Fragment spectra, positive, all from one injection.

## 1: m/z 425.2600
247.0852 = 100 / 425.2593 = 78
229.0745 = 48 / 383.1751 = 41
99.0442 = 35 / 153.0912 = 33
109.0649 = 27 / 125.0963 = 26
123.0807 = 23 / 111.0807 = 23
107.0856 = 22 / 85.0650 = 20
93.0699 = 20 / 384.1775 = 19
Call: By mass alone: 111.0807 C7H11O+, 107.0856 C8H11+, 93.0699 C7H9+, 85.0650 C5H9O+. Retention time: 3.4 min.

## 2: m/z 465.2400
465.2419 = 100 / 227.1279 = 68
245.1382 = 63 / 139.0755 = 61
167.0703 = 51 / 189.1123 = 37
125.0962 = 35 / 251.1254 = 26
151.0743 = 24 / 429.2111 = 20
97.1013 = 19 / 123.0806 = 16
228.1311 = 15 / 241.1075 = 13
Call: By mass alone: 97.1013 C7H13+. Retention time: 3.4 min.

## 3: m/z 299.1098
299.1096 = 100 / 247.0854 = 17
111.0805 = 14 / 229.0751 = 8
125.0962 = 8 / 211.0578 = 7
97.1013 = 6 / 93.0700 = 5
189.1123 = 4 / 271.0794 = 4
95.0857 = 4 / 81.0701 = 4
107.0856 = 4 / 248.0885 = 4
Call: Best ion formula, uncertain: C12H20NaO7+. (p = 0.90). Retention time: 3.4 min.
Peak assignments: 81.0701: C6H9+ | 93.0700: C7H9+ | 95.0857: C7H11+ | 97.1013: C7H13+ | 107.0856: C8H11+ | 111.0805: C7H11O+ | 189.1123: C9H17O4+ | 211.0578: C8H12NaO5+ loss of C4H8O2 | 271.0794: C10H16NaO7+ loss of C2H4 | 299.1096: precursor

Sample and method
Sample origin: Homo sapiens
Mass spectrometer: Q Exactive
Study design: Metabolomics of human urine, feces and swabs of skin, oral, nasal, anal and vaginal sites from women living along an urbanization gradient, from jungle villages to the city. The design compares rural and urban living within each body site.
Sample: extract: ethanol-water (9:1); material: vagina; clinical group: healthy; method: C18 positive ESI, Q Exactive
Dataset: Amerindians UrbanizationGradient
